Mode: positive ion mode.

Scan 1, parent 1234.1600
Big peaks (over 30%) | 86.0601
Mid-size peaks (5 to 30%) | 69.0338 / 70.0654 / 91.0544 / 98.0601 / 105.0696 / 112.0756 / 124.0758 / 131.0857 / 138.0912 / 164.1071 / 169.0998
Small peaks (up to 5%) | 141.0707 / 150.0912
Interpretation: By mass alone: 164.1071 C10H14NO+, 138.0912 C8H12NO+, 131.0857 C10H11+, 124.0758 C7H10NO+, 112.0756 C6H10NO+, 105.0696 C8H9+, 98.0601 C5H8NO+, 91.0544 C7H7+, 86.0601 C4H8NO+, 70.0654 C4H8N+, 69.0338 C4H5O+. No formula scored well. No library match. It comes off at 215 s.

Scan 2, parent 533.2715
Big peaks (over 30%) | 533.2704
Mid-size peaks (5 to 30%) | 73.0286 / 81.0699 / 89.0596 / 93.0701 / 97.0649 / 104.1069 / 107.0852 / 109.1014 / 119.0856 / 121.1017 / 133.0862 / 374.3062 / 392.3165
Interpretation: Tentative composition C27H42NaO9+. This ion alone may not settle the call. Confidence 0.65. It comes off at 237 s.
Peaks: 533.2704 precursor | 121.1017 C9H13+ | 119.0856 C9H11+ | 109.1014 C8H13+ | 107.0852 C8H11+ | 97.0649 C6H9O+ | 93.0701 C7H9+ | 89.0596 C4H9O2+ | 81.0699 C6H9+ | 73.0286 C3H5O2+

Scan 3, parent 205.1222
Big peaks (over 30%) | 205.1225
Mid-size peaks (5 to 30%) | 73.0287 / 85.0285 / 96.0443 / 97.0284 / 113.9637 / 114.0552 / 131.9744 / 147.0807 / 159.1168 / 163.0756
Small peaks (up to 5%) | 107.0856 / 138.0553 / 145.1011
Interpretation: Composition C13H17O2+; not identified further. Confidence 0.99. It comes off at 252 s.
Peaks: 205.1225 precursor | 163.0756 C10H11O2+ | 159.1168 C12H15+ | 147.0807 C10H11O+ | 145.1011 C11H13+ | 107.0856 C8H11+ | 97.0284 C5H5O2+ | 85.0285 C4H5O2+ | 73.0287 C3H5O2+

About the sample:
Source given for the study: environmental samples
Acquired on: Q Exactive
Preparation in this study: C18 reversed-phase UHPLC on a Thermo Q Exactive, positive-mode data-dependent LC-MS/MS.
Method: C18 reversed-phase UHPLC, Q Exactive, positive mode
Data set: EMP 500 Metabolomics
Keywords: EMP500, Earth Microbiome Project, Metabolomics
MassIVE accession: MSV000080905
